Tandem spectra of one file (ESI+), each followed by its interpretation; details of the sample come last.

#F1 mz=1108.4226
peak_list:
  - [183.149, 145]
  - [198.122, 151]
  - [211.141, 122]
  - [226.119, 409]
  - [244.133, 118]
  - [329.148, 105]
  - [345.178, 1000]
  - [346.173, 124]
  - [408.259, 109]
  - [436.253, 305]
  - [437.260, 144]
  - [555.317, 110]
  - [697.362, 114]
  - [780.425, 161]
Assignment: Not annotated. Retention time: 5.0 min.

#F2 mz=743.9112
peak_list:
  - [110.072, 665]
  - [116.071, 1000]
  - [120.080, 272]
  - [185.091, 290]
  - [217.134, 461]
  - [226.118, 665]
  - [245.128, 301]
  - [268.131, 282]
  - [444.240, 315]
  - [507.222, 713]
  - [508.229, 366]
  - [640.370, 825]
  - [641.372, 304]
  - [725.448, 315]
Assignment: Low-mass fragments fit 120.080 C8H10N+, 116.071 C5H10NO2+. Commonly read as 120.080 (phenylalanine immonium), though other structures fit. Retention time: 4.7 min.

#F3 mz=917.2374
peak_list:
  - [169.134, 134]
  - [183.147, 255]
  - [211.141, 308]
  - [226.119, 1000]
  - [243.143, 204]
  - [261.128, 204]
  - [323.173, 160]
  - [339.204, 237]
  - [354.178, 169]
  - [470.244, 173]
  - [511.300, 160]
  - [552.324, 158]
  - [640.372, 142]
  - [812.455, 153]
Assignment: Low-mass fragments fit 169.134 C9H17N2O+. Retention time: 5.5 min.

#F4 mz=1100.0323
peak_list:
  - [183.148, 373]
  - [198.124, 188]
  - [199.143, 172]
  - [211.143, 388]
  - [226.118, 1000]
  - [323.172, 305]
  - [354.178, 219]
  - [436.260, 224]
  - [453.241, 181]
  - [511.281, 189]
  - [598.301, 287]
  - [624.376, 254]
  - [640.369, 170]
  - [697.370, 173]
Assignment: Unassigned. Retention time: 5.0 min.

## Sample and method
Organism or sample type: Homo sapiens
Instrument: maXis
Sample metadata: clinical group: healthy; material: breast milk; method: positive ESI, C18 RP-UPLC, maXis Impact, 5 uL injection; extract: methanol-water (4:1)
Tags: breast milk, GNPS, SEED CMI
Accession: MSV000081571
